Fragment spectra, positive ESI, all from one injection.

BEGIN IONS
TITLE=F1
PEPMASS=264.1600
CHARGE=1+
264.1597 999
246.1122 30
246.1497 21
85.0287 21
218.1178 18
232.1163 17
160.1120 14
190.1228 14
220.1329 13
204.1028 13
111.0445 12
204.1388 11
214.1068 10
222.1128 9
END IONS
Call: Best ion formula, uncertain: C15H22NO3+. Estimated probability 0.80. Eluted at 0.7 min.
Peaks: 264.1597 = C15H22NO3+ precursor | 246.1497 = C15H20NO2+ | 222.1128 = C12H16NO3+ | 220.1329 = C13H18NO2+ | 218.1178 = C13H16NO2+ | 204.1388 = C13H18NO+ | 204.1028 = C12H14NO2+ | 190.1228 = C12H16NO+ | 160.1120 = C11H14N+ | 111.0445 = C6H7O2+ | 85.0287 = C4H5O2+

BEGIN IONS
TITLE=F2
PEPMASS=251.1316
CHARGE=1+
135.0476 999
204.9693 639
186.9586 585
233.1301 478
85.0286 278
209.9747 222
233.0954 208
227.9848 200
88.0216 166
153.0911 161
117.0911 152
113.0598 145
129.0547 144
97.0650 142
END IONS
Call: Low-mass fragments fit 117.0911 C6H13O2+. Eluted at 0.7 min.

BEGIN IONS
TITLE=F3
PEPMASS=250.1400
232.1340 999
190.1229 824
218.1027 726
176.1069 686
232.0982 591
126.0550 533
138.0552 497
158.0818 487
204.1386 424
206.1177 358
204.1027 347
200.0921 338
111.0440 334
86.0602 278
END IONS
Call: Low-mass fragments fit 158.0818 C7H12NO3+, 126.0550 C6H8NO2+, 86.0602 C4H8NO+. Eluted at 0.7 min.

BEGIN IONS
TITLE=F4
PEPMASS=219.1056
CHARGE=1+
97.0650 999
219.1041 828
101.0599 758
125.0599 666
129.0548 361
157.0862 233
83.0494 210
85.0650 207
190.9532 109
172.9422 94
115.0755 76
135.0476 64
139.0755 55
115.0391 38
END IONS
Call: Best ion formula, uncertain: C10H19O3S+. Estimated probability 0.88. Eluted at 0.7 min.
Peaks: 219.1041 = C10H19O3S+ precursor | 157.0862 = C8H13O3+ | 139.0755 = C8H11O2+ | 135.0476 = C5H11O2S+ | 129.0548 = C6H9O3+ | 125.0599 = C7H9O2+ | 115.0755 = C6H11O2+ | 101.0599 = C5H9O2+ | 97.0650 = C6H9O+ | 85.0650 = C5H9O+ | 83.0494 = C5H7O+

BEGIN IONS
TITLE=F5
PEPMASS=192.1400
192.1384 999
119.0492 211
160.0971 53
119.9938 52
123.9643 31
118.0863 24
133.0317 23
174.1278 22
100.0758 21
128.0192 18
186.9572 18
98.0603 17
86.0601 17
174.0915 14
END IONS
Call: [M+H]+ of C12H17NO; a weak lead is DEET, CCN(CC)C(=O)c1cccc(C)c1 or something close to it. Likely class: Benzene and substituted derivatives. Estimated probability 0.67. Eluted at 0.7 min.
Ranked candidates for C12H17NO [M+H]+: DEET, CCN(CC)C(=O)c1cccc(C)c1 0.21 | not listed 0.79
Peaks: 192.1384 = C12H18NO+ precursor | 174.1278 = C12H16N+ | 119.0492 = C8H7O+ | 100.0758 = C5H10NO+ | 98.0603 = C5H8NO+ | 86.0601 = C4H8NO+

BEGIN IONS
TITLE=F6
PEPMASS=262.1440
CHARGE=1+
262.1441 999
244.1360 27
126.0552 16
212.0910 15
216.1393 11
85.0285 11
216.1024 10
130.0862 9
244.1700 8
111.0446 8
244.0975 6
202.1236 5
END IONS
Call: Ion formula C15H20NO3+; adduct and structure open. Estimated probability 1.00. Eluted at 0.7 min.
Peaks: 262.1441 = C15H20NO3+ precursor | 216.1393 = C14H18NO+ | 216.1024 = C13H14NO2+ | 202.1236 = C13H16NO+ | 130.0862 = C6H12NO2+ | 126.0552 = C6H8NO2+ | 111.0446 = C6H7O2+ | 85.0285 = C4H5O2+

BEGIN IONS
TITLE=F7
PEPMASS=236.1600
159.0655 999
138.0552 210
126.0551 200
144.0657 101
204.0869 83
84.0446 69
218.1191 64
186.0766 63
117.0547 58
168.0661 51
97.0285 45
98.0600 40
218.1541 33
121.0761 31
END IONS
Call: Low-mass fragments fit 117.0547 C5H9O3+. Eluted at 0.7 min.

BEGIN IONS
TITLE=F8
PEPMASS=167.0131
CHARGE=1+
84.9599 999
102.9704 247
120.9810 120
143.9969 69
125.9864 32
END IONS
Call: Likely inorganic or metal-containing ion. Estimated probability 0.80. Eluted at 0.7 min.

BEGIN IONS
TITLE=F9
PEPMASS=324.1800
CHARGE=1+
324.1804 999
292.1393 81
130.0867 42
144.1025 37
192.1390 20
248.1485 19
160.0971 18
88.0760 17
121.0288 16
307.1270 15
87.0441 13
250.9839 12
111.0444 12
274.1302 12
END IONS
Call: Best ion formula, uncertain: C17H26NO5+. A better scan would help confirm this. Estimated probability 0.77. Eluted at 0.7 min.
Peaks: 324.1804 = C17H26NO5+ precursor | 192.1390 = C12H18NO+ | 160.0971 = C7H14NO3+ | 144.1025 = C7H14NO2+ | 130.0867 = C6H12NO2+ | 121.0288 = C7H5O2+ | 111.0444 = C6H7O2+ | 88.0760 = C4H10NO+ | 87.0441 = C4H7O2+

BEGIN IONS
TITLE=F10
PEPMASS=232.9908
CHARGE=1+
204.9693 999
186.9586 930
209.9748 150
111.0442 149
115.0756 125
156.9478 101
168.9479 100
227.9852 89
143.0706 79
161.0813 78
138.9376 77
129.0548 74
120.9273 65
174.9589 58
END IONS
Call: Likely inorganic or metal-containing ion. Estimated probability 0.80. Eluted at 0.7 min.

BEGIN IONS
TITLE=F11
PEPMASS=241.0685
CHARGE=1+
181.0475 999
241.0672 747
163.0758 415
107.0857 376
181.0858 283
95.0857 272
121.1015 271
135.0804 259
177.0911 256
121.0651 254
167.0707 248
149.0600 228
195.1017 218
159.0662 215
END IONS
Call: Losses from the precursor: C2H4O2 to 181.0475. Eluted at 0.8 min.

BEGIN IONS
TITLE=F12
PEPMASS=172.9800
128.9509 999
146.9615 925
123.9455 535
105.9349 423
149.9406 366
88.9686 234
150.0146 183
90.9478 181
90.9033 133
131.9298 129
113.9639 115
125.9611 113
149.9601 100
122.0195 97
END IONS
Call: Likely inorganic or metal-containing ion. Estimated probability 0.80. Eluted at 0.8 min.

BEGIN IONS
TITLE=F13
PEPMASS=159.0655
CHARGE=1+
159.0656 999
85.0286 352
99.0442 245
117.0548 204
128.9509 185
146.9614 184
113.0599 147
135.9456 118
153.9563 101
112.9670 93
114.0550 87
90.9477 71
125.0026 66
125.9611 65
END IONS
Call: Ion C7H11O4+, likely [M+H]+ of C7H10O4; structure open. Estimated probability 0.89. Eluted at 0.8 min.
Peaks: 159.0656 = C7H11O4+ precursor | 117.0548 = C5H9O3+ | 113.0599 = C6H9O2+ | 99.0442 = C5H7O2+ | 85.0286 = C4H5O2+

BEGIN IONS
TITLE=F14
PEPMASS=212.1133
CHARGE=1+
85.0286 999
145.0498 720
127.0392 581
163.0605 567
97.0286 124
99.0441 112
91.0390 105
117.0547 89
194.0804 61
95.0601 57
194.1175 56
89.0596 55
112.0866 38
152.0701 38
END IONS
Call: [M+NH4]+ of C7H14O6; a weak lead is Methyl beta-galactoside, COC1OC(CO)C(O)C(O)C1O or something close to it. Likely class: Organooxygen compounds. Estimated probability 0.50. Eluted at 0.9 min.
Ranked candidates for C7H14O6 [M+NH4]+: Methyl beta-galactoside, COC1OC(CO)C(O)C(O)C1O 0.50 | 1-(5-hydroxy-4-methoxy-1,3-dioxan-2-yl)ethane-1,2-diol, COC1OC(C(O)CO)OCC1O 0.11 | not listed 0.39
Peaks: 163.0605 = C6H11O5+ | 145.0498 = C6H9O4+ | 127.0392 = C6H7O3+ | 117.0547 = C5H9O3+ | 99.0441 = C5H7O2+ | 97.0286 = C5H5O2+ | 91.0390 = C3H7O3+ | 89.0596 = C4H9O2+ | 85.0286 = C4H5O2+

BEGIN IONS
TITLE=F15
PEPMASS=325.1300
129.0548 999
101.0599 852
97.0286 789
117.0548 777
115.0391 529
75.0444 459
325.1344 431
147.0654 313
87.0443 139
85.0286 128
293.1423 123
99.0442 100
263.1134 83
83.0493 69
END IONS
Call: Tentative formulas, best first: C17H17N4O3+ 0.41; C16H21O7+ 0.16. Low-mass fragments fit 129.0548 C6H9O3+, 117.0548 C5H9O3+, 115.0391 C5H7O3+, 101.0599 C5H9O2+, 99.0442 C5H7O2+, 97.0286 C5H5O2+, 87.0443 C4H7O2+, 85.0286 C4H5O2+, 83.0493 C5H7O+, 75.0444 C3H7O2+. Eluted at 0.9 min.

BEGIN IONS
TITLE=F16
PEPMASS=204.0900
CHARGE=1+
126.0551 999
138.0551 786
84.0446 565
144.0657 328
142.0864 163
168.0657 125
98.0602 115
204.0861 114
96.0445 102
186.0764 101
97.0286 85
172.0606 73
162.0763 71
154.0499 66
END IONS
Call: Low-mass fragments fit 138.0551 C7H8NO2+, 98.0602 C5H8NO+, 96.0445 C5H6NO+, 84.0446 C4H6NO+. Often a marker: 84.0446 (glutamate or glutamine fragment); isomers are possible. Eluted at 0.9 min.

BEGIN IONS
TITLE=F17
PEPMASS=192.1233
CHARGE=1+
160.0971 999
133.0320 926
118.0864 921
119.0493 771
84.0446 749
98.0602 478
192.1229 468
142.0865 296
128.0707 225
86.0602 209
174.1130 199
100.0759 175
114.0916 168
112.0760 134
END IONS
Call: Ion C8H18NO4+, likely [M+H]+ of C8H17NO4; structure open. Likely class: Organooxygen compounds. Estimated probability 0.88. Eluted at 0.9 min.
Peaks: 192.1229 = C8H18NO4+ precursor | 174.1130 = C8H16NO3+ | 160.0971 = C7H14NO3+ | 142.0865 = C7H12NO2+ | 128.0707 = C6H10NO2+ | 118.0864 = C5H12NO2+ | 114.0916 = C6H12NO+ | 112.0760 = C6H10NO+ | 100.0759 = C5H10NO+ | 98.0602 = C5H8NO+ | 86.0602 = C4H8NO+ | 84.0446 = C4H6NO+

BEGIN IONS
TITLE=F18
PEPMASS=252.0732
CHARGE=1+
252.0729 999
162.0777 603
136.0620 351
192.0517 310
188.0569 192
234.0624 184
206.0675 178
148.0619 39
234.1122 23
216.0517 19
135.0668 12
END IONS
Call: [M+H]+ of C9H9N5O4, probably 2-(9H-purin-6-ylamino)butanedioic acid, O=C(O)CC(Nc1ncnc2[nH]cnc12)C(=O)O. Likely class: Carboxylic acids and derivatives. Estimated probability 0.71. Eluted at 0.9 min.
Ranked candidates for C9H9N5O4 [M+H]+: 2-(9H-purin-6-ylamino)butanedioic acid, O=C(O)CC(Nc1ncnc2[nH]cnc12)C(=O)O 0.71 | not listed 0.29
Peaks: 252.0729 = C9H10N5O4+ precursor | 234.0624 = C9H8N5O3+ | 206.0675 = C8H8N5O2+ | 192.0517 = C7H6N5O2+ | 188.0569 = C8H6N5O+ | 162.0777 = C7H8N5+ | 148.0619 = C6H6N5+ | 136.0620 = C5H6N5+ protonated adenine

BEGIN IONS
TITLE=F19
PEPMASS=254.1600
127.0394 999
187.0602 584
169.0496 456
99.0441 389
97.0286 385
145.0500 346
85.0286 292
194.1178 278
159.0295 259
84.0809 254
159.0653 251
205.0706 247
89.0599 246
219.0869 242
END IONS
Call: Low-mass fragments fit 89.0599 C4H9O2+. Often a marker: 89.0599 (polyethylene glycol unit); isomers are possible. Eluted at 0.9 min.

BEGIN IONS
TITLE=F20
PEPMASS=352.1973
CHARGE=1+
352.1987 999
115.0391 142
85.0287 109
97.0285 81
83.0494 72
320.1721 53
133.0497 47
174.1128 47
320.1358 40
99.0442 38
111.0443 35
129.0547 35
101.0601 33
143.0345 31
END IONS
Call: Best ion formula, uncertain: C15H30NO8+. A better scan would help confirm this. Estimated probability 0.86. Eluted at 0.9 min.
Peaks: 352.1987 = C15H30NO8+ precursor | 320.1721 = C14H26NO7+ | 174.1128 = C8H16NO3+ | 143.0345 = C6H7O4+ | 133.0497 = C5H9O4+ | 129.0547 = C6H9O3+ | 115.0391 = C5H7O3+ | 111.0443 = C6H7O2+ | 101.0601 = C5H9O2+ | 99.0442 = C5H7O2+ | 97.0285 = C5H5O2+ | 85.0287 = C4H5O2+ | 83.0494 = C5H7O+

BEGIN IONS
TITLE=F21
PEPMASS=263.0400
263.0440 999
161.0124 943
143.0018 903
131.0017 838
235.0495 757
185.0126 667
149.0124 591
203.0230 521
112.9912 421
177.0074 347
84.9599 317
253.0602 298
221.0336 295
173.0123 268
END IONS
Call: Unknown. Eluted at 0.9 min.

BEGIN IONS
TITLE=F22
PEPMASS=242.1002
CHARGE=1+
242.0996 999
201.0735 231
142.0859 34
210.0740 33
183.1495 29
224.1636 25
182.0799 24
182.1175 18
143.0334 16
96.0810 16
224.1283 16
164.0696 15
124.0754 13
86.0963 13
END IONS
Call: Best ion formula, uncertain: C9H17NNaO5+. A better scan would help confirm this. Estimated probability 0.71. Eluted at 1.0 min.
Peaks: 242.0996 = C9H17NNaO5+ precursor | 210.0740 = C8H13NNaO4+ | 201.0735 = C7H14NaO5+ | 182.0799 = C7H13NNaO3+ | 143.0334 = C6H7O4+ | 142.0859 = C7H12NO2+ | 124.0754 = C7H10NO+ | 96.0810 = C6H10N+ | 86.0963 = C5H12N+

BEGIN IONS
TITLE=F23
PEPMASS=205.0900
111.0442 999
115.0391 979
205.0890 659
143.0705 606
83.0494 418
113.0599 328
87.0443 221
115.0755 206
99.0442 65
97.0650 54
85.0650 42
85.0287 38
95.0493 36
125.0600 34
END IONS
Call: Best ion formula, uncertain: C9H17O3S+. Estimated probability 0.60. Eluted at 1.0 min.
Ranked candidates for C9H17O3S [M]+: COC(=O)CCC(=O)CC[S+](C)C (in silico) 0.14 | not listed 0.86
Peaks: 205.0890 = C9H17O3S+ precursor | 143.0705 = C7H11O3+ | 115.0755 = C6H11O2+ | 115.0391 = C5H7O3+ | 113.0599 = C6H9O2+ | 111.0442 = C6H7O2+ | 99.0442 = C5H7O2+ | 97.0650 = C6H9O+ | 87.0443 = C4H7O2+ | 85.0650 = C5H9O+ | 83.0494 = C5H7O+

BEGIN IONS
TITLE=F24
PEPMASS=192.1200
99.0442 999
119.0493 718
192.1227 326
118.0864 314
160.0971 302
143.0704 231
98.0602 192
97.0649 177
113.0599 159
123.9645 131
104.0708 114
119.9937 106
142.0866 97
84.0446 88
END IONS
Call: Low-mass fragments fit 118.0864 C5H12NO2+. Eluted at 1.0 min.

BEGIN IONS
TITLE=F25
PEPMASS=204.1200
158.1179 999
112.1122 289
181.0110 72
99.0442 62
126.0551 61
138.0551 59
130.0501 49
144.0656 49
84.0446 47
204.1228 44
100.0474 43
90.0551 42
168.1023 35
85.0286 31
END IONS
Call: Not annotated. Eluted at 1.0 min.

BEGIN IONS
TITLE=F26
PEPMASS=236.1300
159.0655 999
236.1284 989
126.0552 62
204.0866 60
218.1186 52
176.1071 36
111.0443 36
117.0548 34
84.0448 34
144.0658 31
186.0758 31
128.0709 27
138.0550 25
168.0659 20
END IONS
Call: Best ion formula, uncertain: C13H18NO3+. Eluted at 1.0 min.

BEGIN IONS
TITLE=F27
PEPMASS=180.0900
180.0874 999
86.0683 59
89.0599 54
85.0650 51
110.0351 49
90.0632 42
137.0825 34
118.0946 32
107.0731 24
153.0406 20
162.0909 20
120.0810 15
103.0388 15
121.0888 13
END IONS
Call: Low-mass fragments fit 137.0825 C6H9N4+, 120.0810 C8H10N+, 110.0351 C4H4N3O+, 85.0650 C5H9O+. Often a marker: 120.0810 (phenylalanine immonium); isomers are possible. Eluted at 1.0 min.

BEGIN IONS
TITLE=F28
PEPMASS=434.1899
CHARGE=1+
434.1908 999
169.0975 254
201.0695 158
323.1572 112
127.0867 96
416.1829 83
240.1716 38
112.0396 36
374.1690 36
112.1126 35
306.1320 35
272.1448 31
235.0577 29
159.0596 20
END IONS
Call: Ion C17H32N5O4S2+, likely [M+H]+ of C17H31N5O4S2; structure open. Likely class: Carboxylic acids and derivatives. Estimated probability 0.84. Eluted at 1.1 min.
Peaks: 434.1908 = C17H32N5O4S2+ precursor | 374.1690 = C15H28N5O2S2+ | 323.1572 = C12H27N4O2S2+ | 240.1716 = C12H22N3O2+ | 169.0975 = C8H13N2O2+ | 159.0596 = C6H11N2OS+ | 127.0867 = C6H11N2O+ | 112.1126 = C7H14N+ | 112.0396 = C5H6NO2+

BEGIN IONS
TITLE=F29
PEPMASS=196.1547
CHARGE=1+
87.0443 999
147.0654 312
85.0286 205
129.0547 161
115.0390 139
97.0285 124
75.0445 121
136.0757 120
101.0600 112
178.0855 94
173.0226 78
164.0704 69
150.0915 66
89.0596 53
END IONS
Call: Ion C8H22NO4+, likely [M+NH4]+ of C8H18O4; structure open. Estimated probability 0.84. Eluted at 1.1 min.
Peaks: 101.0600 = C5H9O2+ | 89.0596 = C4H9O2+ | 87.0443 = C4H7O2+ | 85.0286 = C4H5O2+ | 75.0445 = C3H7O2+

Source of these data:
Source given for the study: environmental samples
Mass spectrometer: Q Exactive
Preparation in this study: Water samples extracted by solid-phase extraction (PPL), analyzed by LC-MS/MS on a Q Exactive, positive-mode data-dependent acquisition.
Extract: solid-phase extraction (PPL)
Material: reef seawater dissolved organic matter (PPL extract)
Setting: coral reef, Moorea
Project: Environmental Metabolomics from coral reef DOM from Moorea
